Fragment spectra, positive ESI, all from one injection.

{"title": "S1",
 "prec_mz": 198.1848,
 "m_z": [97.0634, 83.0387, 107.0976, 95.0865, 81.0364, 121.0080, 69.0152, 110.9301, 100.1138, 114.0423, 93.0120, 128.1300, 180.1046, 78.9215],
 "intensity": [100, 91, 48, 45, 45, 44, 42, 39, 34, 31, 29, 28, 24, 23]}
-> Tentative composition C12H24NO+. Much of the strong signal is not assigned to this ion. tR 5086 s. Energy setting: 35.

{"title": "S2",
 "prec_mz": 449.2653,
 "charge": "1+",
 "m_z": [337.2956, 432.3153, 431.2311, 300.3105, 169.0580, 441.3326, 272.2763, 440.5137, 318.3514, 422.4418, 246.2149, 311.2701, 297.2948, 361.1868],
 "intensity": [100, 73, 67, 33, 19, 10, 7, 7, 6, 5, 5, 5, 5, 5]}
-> Tentative composition C22H42O7P+. This scan alone may not settle the call. Much of the strong signal is not assigned to this ion. tR 5086 s. Energy setting: 35.

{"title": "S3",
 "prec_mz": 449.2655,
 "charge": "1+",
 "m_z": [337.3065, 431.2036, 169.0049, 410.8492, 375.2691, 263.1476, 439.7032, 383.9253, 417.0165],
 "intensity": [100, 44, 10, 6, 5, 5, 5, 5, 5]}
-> Tentative composition C22H42O7P+. This scan alone may not settle the call. Much of the strong signal is not assigned to this ion. tR 5095 s. Energy setting: 35.

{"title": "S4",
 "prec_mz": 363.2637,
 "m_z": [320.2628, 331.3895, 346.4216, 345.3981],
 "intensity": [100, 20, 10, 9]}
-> Tentative composition C21H35N2O3+. Much of the strong signal is not assigned to this ion. tR 5099 s. Energy setting: 35.

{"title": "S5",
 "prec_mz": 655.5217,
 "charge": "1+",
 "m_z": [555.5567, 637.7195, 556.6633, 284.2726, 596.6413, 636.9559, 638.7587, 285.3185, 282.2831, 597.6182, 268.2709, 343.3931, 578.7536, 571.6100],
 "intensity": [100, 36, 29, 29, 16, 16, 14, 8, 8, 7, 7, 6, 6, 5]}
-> Likely inorganic or metal-containing ion. tR 5107 s. Energy setting: 35.

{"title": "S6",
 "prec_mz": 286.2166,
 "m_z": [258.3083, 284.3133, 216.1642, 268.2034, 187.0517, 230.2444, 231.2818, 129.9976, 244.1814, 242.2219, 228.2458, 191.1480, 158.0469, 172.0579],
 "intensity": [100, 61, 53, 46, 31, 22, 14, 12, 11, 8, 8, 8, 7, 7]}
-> Tentative composition C19H28NO+. Much of the strong signal is not assigned to this ion. tR 5132 s. Energy setting: 35.

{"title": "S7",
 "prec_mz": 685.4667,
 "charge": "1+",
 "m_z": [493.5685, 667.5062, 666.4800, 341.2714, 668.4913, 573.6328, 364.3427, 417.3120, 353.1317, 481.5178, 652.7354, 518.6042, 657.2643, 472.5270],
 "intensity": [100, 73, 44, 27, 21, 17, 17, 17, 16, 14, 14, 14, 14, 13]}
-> Tentative composition C41H65O8+. This scan alone may not settle the call. Much of the strong signal is not assigned to this ion. tR 5133 s. Energy setting: 35.

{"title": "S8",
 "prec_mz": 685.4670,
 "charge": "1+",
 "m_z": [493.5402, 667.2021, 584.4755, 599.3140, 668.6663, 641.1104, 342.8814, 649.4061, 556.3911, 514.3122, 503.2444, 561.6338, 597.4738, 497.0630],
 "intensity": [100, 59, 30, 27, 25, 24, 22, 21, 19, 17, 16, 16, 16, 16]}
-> Tentative composition C41H65O8+. This scan alone may not settle the call. Much of the strong signal is not assigned to this ion. tR 5135 s. Energy setting: 35.

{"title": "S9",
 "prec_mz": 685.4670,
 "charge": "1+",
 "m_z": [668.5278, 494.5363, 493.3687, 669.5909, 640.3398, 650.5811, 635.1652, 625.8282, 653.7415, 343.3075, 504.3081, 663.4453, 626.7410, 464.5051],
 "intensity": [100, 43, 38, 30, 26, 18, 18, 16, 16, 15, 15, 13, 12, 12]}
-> Tentative composition C41H65O8+. Much of the strong signal is not assigned to this ion. tR 5135 s. Energy setting: 35.

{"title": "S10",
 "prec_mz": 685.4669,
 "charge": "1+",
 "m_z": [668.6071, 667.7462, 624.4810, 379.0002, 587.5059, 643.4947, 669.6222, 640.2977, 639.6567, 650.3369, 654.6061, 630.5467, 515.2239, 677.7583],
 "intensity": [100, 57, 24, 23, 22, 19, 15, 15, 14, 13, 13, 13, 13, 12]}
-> Tentative composition C41H65O8+. This scan alone may not settle the call. Much of the strong signal is not assigned to this ion. tR 5137 s. Energy setting: 35.

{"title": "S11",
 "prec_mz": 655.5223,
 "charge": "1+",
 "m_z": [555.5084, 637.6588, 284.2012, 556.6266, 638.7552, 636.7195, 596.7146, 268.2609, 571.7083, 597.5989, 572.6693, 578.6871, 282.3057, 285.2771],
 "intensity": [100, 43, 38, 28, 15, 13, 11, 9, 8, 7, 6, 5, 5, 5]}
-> Likely inorganic or metal-containing ion. tR 5139 s. Energy setting: 35.

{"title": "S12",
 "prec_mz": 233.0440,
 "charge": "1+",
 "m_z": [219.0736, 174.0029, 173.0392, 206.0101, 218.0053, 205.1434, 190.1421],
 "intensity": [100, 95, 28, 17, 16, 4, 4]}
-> Likely inorganic or metal-containing ion. This scan alone may not settle the call. tR 5151 s. Energy setting: 35.

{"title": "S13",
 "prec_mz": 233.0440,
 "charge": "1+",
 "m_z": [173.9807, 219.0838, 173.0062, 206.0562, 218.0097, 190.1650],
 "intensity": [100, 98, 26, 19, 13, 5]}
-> Likely inorganic or metal-containing ion. This scan alone may not settle the call. tR 5152 s. Energy setting: 35.

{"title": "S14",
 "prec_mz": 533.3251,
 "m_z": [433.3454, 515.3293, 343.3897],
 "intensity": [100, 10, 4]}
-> Tentative formulas, best first: C26H49N2O7S+ (39% of fragment height). tR 5153 s. Energy setting: 35.

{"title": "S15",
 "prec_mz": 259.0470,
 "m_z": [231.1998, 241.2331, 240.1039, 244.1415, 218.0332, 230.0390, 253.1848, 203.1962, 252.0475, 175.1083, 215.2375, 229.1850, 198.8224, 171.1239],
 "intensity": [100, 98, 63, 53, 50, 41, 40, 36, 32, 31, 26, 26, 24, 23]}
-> No confident match or formula. tR 5170 s. Energy setting: 35.

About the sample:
Listed for the study as a whole: Petroselinum crispum, blank sample
Instrument: LTQ-FT (Thermo Fisher Scientific)
Sample metadata: treatment: cultivation shelf grown; organism: Petroselinum crispum; tissue: root; cultivar: Paramount
Data set: LC-MS analysis of parsley
